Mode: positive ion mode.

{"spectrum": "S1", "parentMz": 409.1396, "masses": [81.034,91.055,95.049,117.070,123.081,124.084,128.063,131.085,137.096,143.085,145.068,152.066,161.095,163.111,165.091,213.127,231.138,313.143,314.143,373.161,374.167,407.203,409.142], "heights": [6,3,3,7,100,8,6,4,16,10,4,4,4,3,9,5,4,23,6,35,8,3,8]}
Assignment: Low-mass fragments fit 143.085 C11H11+, 137.096 C9H13O+, 123.081 C8H11O+, 117.070 C9H9+, 81.034 C5H5O+. No formula scored well. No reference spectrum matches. Eluted at 5.8 min.

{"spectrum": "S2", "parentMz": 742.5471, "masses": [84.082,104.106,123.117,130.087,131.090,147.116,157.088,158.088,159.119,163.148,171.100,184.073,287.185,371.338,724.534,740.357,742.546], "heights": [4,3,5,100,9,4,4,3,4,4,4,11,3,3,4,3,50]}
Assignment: Low-mass fragments fit 130.087 C6H12NO2+, 123.117 C9H15+. No formula scored well. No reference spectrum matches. Eluted at 5.7 min.

{"spectrum": "S3", "parentMz": 479.3852, "masses": [93.071,112.075,116.071,126.022,133.100,145.105,158.081,159.119,175.147,203.108,208.063,269.230,273.114,355.265,397.337,402.306,420.310,421.316,462.274,463.275,479.386], "heights": [4,12,32,8,4,5,27,4,4,4,4,4,4,4,4,12,37,7,4,5,100], "ann": ["C7H9+","C6H10NO+","C5H10NO2+","","","","C7H12NO3+","","","C13H15O2+","","","","","","","C25H42NO4+ loss of C3H9N","","","","precursor"]}
Assignment: Best ion formula, uncertain: C28H51N2O4+. This scan alone may not settle the call. Estimated probability 0.86. Eluted at 5.7 min.

{"spectrum": "S4", "parentMz": 376.2603, "masses": [119.085,125.073,126.056,131.085,159.117,187.147,191.120,208.145,209.129,210.132,218.128,219.114,275.176,276.181,292.203,293.187,294.194,302.187,303.190,320.246,343.227,358.249,376.260], "heights": [1,2,2,2,2,2,2,6,20,3,9,2,10,2,30,19,4,33,6,1,2,3,100], "ann": ["C9H11+","","C6H8NO2+","C10H11+","C12H15+","","","C11H18N3O+","C11H17N2O2+","","","C12H15N2O2+","C16H23N2O2+","","C16H26N3O2+ loss of C5H8O","C16H25N2O3+ loss of C5H9N","C16H26N2O3+•","C17H24N3O2+ loss of C4H10O","","","","C21H32N3O2+ loss of H2O","precursor"]}
Assignment: Tentatively CC(C)(C)C(=O)Nc1cc(NC(=O)C(C)(C)C)cc(NC(=O)C(C)(C)C)c1 (C21H33N3O3, [M+H]+). Class: Benzene and substituted derivatives. Estimated probability 0.70. Eluted at 6.0 min.
Candidates for C21H33N3O3 [M+H]+, with the chance of each: CC(C)(C)C(=O)Nc1cc(NC(=O)C(C)(C)C)cc(NC(=O)C(C)(C)C)c1: 0.70 | not listed: 0.30

{"spectrum": "S5", "parentMz": 391.2847, "masses": [95.088,107.085,109.100,121.101,131.085,133.101,135.117,145.102,147.117,157.101,159.117,161.133,173.132,185.133,199.149,209.129,213.163,227.184,229.159,292.202,293.184,302.186,319.242,337.255,355.263,356.266,376.260,377.262], "heights": [7,10,8,10,9,11,11,12,16,7,18,13,16,11,17,9,10,8,7,11,9,12,13,34,65,12,100,8], "ann": ["","","C8H13+","C9H13+","C10H11+","C10H13+","C10H15+","C11H13+","C11H15+","C12H13+","C12H15+","C12H17+","C13H17+","C14H17+","C15H19+","","","","C16H21O+","","","","C24H31+ loss of H8O4","C24H33O+ loss of 3 H2O","C24H35O2+ loss of 2 H2O","","",""]}
Assignment: The ion is C24H39O4+. Class: Steroids and steroid derivatives. Estimated probability 1.00. Eluted at 6.0 min.
Candidates, with the chance of each: Apocholic acid, CC(CCC(=O)O)C1CCC2=C3CCC4CC(O)CCC4(C)C3CC(O)C21C as [M+H]+: 0.28 | Muricholic acid, CC(CCC(=O)O)C1CCC2C3C(O)C(O)C4CC(O)CCC4(C)C3CCC12C as [M+H-H2O]+: 0.04 | CC(CCC(=O)O)C1CCC2C3CC(=O)C4CC(O)CCC4(C)C3CCC12C as [M+H]+: 0.03 | not listed: 0.65

{"spectrum": "S6", "parentMz": 481.2991, "masses": [95.085,109.101,121.101,126.022,133.102,135.117,147.117,149.133,159.118,161.132,163.148,175.149,184.073,189.164,201.165,203.181,215.180,217.196,229.195,243.210,255.210,257.224,319.264,323.275,341.284,401.341,402.344,466.298], "heights": [10,14,14,37,11,20,14,15,11,17,10,17,15,19,26,25,40,11,13,9,8,11,9,18,16,100,27,27], "ann": ["C7H11+","C8H13+","C9H13+","","C10H13+","C10H15+","C11H15+","C11H17+","C12H15+","C12H17+","C12H19+","C13H19+","C9H12O4+•","C14H21+","C15H21+","C15H23+","C16H23+","C16H25+","C17H25+","","","","C21H35O2+","","C24H37O+","C27H45O2+ loss of SO3","",""]}
Assignment: Likely formula C27H48O7S ([M+H-2H2O]+, ion C27H45O5S+). Estimated probability 0.80. Eluted at 6.0 min.

{"spectrum": "S7", "parentMz": 431.3272, "masses": [79.054,91.056,93.070,105.069,114.092,116.070,117.070,119.086,121.097,129.071,131.086,132.102,133.102,143.087,145.100,158.083,161.131,171.117,258.221,259.228,352.280,354.279,370.279,370.300,371.300,429.327,429.371,431.328], "heights": [6,10,7,16,33,17,13,18,7,5,16,30,17,7,10,16,6,16,100,13,10,11,7,8,5,7,30,26], "ann": ["C6H7+","","C7H9+","C8H9+","C6H12NO+","C5H10NO2+","C9H9+","C9H11+","C4H13N2O2+","C10H9+","C10H11+","C6H14NO2+","C10H13+","C11H11+","","","","C13H15+","C18H28N+","C15H31O3+","","C24H36NO+ loss of C2H7NO2","","","","","","precursor"]}
Assignment: Probably FA 20:5 amide of lysine, C26H42N2O3, as [M+H]+. This scan alone may not settle the call. Estimated probability 0.70. Eluted at 5.7 min.

{"spectrum": "S8", "parentMz": 431.3267, "masses": [79.056,81.071,91.055,95.086,96.083,105.070,107.086,108.083,109.086,114.092,117.069,119.086,129.071,131.086,132.101,133.101,136.110,143.084,145.100,157.102,159.116,161.131,171.117,173.131,215.180,258.222,259.224,431.326], "heights": [6,6,13,6,9,10,5,6,5,31,11,14,6,21,21,14,7,10,6,10,6,6,7,6,7,100,25,39], "ann": ["","C6H9+","C7H7+","C7H11+","","C8H9+","C8H11+","","","C6H12NO+","C9H9+","C9H11+","C10H9+","C10H11+","C6H14NO2+","C10H13+","","","","C12H13+","","","C13H15+","","C16H23+","C18H28N+","",""]}
Assignment: Tentatively the lipid FA 20:5 amide of lysine (C26H42N2O3, [M+H]+). This scan alone may not settle the call. Estimated probability 0.69. Eluted at 5.7 min.

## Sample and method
Sample origin: Kyphosus
Mass spectrometer: maXis
Preparation in this study: Digesta homogenized in 50% MeOH/H2O (1:20 w/v), extracted at 4 C, dried, reconstituted with sulfadimethoxine internal standard. Kinetex polar C18 column, water/acetonitrile with 0.1% formic acid, Bruker maXis HD qToF, ESI positive, DDA.
Extract: 50% MeOH/H2O
Method: polar C18, ESI positive, DDA, maXis HD
Material: gut digesta
Gut section: stomach
Dataset: Fishgut Samples from Kona June 2019
Keywords: fish, gut, GI tract, pyloric caecum, stomach
